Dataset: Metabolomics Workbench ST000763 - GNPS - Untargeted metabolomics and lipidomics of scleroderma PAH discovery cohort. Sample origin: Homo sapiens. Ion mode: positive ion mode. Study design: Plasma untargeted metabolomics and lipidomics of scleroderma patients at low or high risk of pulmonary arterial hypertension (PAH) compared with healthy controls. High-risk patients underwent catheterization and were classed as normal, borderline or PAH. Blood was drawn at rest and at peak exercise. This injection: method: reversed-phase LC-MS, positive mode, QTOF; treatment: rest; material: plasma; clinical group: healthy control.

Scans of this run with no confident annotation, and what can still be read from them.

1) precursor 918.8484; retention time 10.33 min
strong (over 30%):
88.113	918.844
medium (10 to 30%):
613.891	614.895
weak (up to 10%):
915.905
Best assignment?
Ion formula probably C58H112NO6+. This scan alone may not settle the call. Confidence 0.84.

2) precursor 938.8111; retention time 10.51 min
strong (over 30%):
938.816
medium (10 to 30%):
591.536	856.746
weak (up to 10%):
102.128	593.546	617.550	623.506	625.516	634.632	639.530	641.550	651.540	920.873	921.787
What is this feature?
Composition C60H108NO6+; not identified further.

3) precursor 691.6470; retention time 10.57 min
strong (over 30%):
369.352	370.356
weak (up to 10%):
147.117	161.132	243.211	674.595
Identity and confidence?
Candidate ion formulas, none certain: C42H83N4O3+ (96% of fragment height).

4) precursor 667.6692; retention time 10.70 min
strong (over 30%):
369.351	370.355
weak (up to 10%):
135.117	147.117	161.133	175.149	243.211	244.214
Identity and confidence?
Candidate ion formulas, none certain: C42H87N2O3+ (77% of fragment height).

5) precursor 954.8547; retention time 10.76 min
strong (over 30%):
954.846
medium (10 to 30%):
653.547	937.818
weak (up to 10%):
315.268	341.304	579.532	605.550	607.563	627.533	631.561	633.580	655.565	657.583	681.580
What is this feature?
Composition C61H112NO6+; not identified further. Likely class: Glycerolipids. Confidence 1.00.
Annotated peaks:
- 315.268 C22H35O+
- 341.304 C21H41O3+
- 579.532 C37H71O4+
- 605.550 C39H73O4+
- 627.533 C41H71O4+
- 633.580 C41H77O4+
- 655.565 C43H75O4+
- 657.583 C43H77O4+
- 681.580 C45H77O4+
- 937.818 C61H109O6+ (loss of NH3)
- 954.846 precursor

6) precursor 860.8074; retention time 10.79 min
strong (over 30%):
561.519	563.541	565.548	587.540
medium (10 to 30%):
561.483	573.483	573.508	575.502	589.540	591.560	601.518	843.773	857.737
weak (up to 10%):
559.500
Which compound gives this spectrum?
Ion formula probably C55H106NO5+. Another ion of the same compound would help confirm this.

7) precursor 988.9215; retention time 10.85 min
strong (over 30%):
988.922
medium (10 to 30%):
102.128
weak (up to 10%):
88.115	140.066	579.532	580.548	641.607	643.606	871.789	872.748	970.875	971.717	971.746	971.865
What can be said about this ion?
Ion formula probably C63H122NO6+. This scan alone may not settle the call. Confidence 0.74.
Annotated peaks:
- 641.607 C40H81O5+
- 643.606 C43H79O3+
- 988.922 precursor

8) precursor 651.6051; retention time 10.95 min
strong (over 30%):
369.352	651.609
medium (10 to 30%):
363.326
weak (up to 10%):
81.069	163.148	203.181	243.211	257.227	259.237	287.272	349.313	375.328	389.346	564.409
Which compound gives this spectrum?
Tentatively the lipid CE 18:1 (C45H78O2, [M+H]+). Confidence 0.60.
Annotated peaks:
- 243.211 C18H27+
- 349.313 C23H41O2+
- 363.326 C24H43O2+
- 369.352 C27H45+
- 375.328 C25H43O2+
- 651.609 precursor

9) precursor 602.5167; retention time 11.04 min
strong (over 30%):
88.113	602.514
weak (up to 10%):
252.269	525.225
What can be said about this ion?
Ion formula probably C38H68NO4+. This scan alone may not settle the call. Confidence 0.54.
Annotated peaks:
- 88.113 C5H14N+
- 252.269 C17H34N+
- 602.514 precursor

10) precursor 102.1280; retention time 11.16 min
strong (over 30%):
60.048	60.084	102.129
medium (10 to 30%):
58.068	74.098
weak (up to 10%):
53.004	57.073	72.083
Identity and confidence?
Ion formula probably C6H16N+. Much of the strong signal is not assigned to this ion.

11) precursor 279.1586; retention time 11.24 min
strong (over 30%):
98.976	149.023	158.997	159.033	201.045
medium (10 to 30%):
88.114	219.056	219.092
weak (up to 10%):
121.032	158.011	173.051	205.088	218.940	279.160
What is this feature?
Reads as calcium adduct ion (CaC10H27N2O4+). Confidence 0.73.

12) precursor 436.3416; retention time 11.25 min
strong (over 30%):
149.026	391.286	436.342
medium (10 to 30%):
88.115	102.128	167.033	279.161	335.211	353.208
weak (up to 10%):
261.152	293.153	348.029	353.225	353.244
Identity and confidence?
Composition C26H46NO4+; not identified further. This scan alone may not settle the call.

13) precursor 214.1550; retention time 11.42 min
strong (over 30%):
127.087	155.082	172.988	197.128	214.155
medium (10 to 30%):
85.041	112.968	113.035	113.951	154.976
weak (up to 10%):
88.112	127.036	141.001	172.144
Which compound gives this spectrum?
C10H20N3O2+; most likely C10H19N3O2 as [M+H]+. No structure assigned.

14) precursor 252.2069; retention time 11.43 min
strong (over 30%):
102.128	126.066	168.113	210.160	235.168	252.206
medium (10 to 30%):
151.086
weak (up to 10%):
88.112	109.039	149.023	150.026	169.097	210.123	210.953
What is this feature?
Losses from the precursor: C3H6 to 210.160. Fragments with one fitting formula: 168.113 C8H14N3O+, 126.066 C5H8N3O+, 109.039 C5H5N2O+, 102.128 C6H16N+, 88.112 C5H14N+. Candidate ion formulas, none certain: C14H26N3O+ (57% of fragment height).

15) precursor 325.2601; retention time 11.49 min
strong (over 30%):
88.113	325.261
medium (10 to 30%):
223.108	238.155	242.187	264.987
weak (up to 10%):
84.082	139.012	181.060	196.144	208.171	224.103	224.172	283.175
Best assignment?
Fragments with one fitting formula: 88.113 C5H14N+, 84.082 C5H10N+. Candidate ion formulas, none certain: C17H33N4O2+ (51% of fragment height).

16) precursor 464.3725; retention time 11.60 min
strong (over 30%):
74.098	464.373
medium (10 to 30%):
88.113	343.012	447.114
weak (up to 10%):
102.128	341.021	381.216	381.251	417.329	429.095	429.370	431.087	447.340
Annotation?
Ion formula probably C28H50NO4+. This scan alone may not settle the call.

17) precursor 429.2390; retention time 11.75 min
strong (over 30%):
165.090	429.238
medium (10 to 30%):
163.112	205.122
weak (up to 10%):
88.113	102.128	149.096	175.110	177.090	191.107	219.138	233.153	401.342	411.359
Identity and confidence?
Fragments with one fitting formula: 102.128 C6H16N+, 88.113 C5H14N+.

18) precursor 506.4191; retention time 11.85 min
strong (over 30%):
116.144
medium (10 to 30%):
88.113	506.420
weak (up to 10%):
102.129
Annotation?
Fragments with one fitting formula: 116.144 C7H18N+. Candidate ion formulas, none certain: C31H56NO4+ (56% of fragment height).

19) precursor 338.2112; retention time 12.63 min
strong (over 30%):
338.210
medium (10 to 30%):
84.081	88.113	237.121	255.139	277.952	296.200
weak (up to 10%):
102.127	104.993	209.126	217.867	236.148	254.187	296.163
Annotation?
Ion formula probably C22H28NO2+.

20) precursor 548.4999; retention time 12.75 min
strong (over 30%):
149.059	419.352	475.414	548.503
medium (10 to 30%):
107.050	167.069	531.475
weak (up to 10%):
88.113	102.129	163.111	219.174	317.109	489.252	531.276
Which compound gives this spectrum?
[M+NH4]+ of C35H62O3; probably Irganox 1076, CCCCCCCCCCCCCCCCCCOC(=O)CCc1cc(C(C)(C)C)c(O)c(C(C)(C)C)c1 or a near isomer. Likely class: Fatty Acyls. Confidence 0.87.
Annotated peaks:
- 107.050 C7H7O+
- 149.059 C9H9O2+
- 163.111 C11H15O+
- 419.352 C27H47O3+ (loss of C8H19N)
- 475.414 C31H55O3+ (loss of C4H11N)
- 531.475 C35H63O3+ (loss of NH3)
- 548.503 precursor
Chance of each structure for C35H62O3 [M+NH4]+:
- Irganox 1076, CCCCCCCCCCCCCCCCCCOC(=O)CCc1cc(C(C)(C)C)c(O)c(C(C)(C)C)c1, p=0.43
- octadecyl 3-(2,3-ditert-butyl-4-hydroxyphenyl)propanoate, CCCCCCCCCCCCCCCCCCOC(=O)CCc1ccc(O)c(C(C)(C)C)c1C(C)(C)C, p=0.03
- not listed, p=0.54

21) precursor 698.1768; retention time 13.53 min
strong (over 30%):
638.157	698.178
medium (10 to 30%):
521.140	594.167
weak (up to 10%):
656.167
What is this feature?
Losses from the precursor: C2H4O2 to 638.157. Candidate ion formulas, none certain: C26H36NO21+ (100% of fragment height). Assuming C26H36NO21+: fragment formulas: 656.167 C24H34NO20+, 638.157 C24H32NO19+, 594.167 C23H32NO17+.

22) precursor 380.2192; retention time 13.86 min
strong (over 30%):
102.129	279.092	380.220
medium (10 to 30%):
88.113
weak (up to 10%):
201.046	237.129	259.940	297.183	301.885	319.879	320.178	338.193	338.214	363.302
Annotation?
Fragments with one fitting formula: 102.129 C6H16N+, 88.113 C5H14N+.

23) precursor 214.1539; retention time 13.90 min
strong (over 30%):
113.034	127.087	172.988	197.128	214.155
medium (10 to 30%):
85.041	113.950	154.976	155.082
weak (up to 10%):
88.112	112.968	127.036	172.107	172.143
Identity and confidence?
C10H20N3O2+; most likely C10H19N3O2 as [M+H]+. No structure assigned. Confidence 0.83.
Annotated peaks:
- 88.112 C5H14N+ (loss of C5H6N2O2)
- 113.034 C4H5N2O2+ (loss of C6H15N)
- 127.087 C6H11N2O+ (loss of C4H9NO)
- 155.082 C7H11N2O2+ (loss of C3H9N)
- 197.128 C10H17N2O2+ (loss of NH3)
- 214.155 precursor

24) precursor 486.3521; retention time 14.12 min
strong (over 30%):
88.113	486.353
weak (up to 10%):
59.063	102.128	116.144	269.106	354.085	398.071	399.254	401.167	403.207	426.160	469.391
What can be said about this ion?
Fragments with one fitting formula: 102.128 C6H16N+, 88.113 C5H14N+.

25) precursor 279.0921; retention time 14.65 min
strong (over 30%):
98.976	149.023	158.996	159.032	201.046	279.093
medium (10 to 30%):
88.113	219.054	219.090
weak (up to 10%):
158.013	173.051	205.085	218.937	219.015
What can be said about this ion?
Likely metal adduct ion. Confidence 0.56.

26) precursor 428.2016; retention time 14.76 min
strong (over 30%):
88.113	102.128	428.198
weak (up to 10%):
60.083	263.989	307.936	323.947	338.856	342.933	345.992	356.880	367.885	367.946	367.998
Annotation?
Fragments with one fitting formula: 102.128 C6H16N+, 88.113 C5H14N+. Candidate ion formulas, none certain: C31H26NO+ (39% of fragment height).

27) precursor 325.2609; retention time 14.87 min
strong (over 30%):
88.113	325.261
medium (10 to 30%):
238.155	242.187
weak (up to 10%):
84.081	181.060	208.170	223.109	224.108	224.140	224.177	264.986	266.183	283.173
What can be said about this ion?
Fragments with one fitting formula: 88.113 C5H14N+, 84.081 C5H10N+.

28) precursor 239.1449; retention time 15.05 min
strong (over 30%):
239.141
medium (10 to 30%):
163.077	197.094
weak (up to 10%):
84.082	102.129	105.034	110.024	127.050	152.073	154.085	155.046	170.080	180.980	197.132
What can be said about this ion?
No annotation.

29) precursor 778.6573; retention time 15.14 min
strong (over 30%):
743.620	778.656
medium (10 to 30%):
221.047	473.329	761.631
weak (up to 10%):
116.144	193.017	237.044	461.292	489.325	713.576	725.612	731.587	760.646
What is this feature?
Losses from the precursor: NH3 to 761.631, H2O + NH3 to 743.620.
